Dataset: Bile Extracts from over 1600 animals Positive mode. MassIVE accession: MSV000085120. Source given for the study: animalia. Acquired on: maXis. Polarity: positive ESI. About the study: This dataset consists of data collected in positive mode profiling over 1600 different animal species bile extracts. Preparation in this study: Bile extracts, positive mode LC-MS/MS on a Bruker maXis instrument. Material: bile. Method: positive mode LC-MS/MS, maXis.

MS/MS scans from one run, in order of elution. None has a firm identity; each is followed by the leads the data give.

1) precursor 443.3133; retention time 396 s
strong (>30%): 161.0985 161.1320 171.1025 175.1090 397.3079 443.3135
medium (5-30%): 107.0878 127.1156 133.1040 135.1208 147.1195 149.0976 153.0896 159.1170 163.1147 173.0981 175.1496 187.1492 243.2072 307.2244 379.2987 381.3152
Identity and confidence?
Tentative composition C28H43O4+.

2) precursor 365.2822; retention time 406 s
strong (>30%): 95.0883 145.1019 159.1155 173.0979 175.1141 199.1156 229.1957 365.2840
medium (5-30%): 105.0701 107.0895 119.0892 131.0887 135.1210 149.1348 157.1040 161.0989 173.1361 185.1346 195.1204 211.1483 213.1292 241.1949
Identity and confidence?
Tentative composition C26H37O+. Another ion of the same compound would help confirm this. Some main peaks are unassigned, so the spectrum may be mixed.

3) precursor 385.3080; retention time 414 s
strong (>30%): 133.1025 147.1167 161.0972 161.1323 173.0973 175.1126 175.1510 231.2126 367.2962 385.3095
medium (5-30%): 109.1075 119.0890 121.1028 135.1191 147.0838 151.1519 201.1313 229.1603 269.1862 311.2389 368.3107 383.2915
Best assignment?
Tentative composition C26H41O2+.

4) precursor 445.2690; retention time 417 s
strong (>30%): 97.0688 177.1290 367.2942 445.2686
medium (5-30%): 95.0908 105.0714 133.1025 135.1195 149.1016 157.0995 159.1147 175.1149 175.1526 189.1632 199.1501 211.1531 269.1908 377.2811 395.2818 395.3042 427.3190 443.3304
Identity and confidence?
By mass alone: 133.1025 C10H13+, 105.0714 C8H9+. No formula scored well. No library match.

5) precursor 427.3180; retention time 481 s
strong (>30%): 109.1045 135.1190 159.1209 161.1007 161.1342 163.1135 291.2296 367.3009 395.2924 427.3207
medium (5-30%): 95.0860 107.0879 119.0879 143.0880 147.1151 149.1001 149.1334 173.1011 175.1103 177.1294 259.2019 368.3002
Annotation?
Tentative composition C28H43O3+. Some main peaks are unassigned, so the spectrum may be mixed.

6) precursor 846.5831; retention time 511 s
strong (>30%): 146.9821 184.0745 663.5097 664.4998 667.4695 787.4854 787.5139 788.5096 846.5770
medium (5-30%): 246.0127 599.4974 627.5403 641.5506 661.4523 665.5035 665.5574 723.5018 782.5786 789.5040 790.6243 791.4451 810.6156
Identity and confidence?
Neutral losses: C3H9N to 787.5139. No formula scored well. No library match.

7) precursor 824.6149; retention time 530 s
strong (>30%): 146.9842 [C4H4O4P+] 184.0730 [C5H15NO4P+]
medium (5-30%): 641.5467 643.4712 [C36H68O7P+ (C11H19NO lost)] 765.5453 [C44H78O8P+ (C3H9N lost)] 766.5485 767.4551 824.6175 [C47H87NO8P+ precursor]
weak (<5%): 147.9831 164.9961 185.0747 305.9825 485.3689 486.3626 619.5773 621.4781 639.5275 640.5839 641.4779 642.5466 [C41H72NO4+ (C6H15O4P lost)] 644.4777 764.6042
Annotation?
Tentative composition C47H87NO8P+.

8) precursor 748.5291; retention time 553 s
strong (>30%): 184.0767 [C12H10NO+] 359.2586 [C23H35O3+] 360.2604 605.5618
medium (5-30%): 105.0738 107.0893 109.1016 [C8H13+] 121.1051 129.0571 [C9H7N+•] 131.0847 133.1036 146.9820 173.1296 185.0755 292.2948 361.2651 390.2604 547.4738 [C35H63O4+] 569.4536 605.5245 606.5433 693.4337
What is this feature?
Tentatively the lipid PE O-38:6;O (C43H76NO8P, [M+H-H2O]+). (p = 0.56)
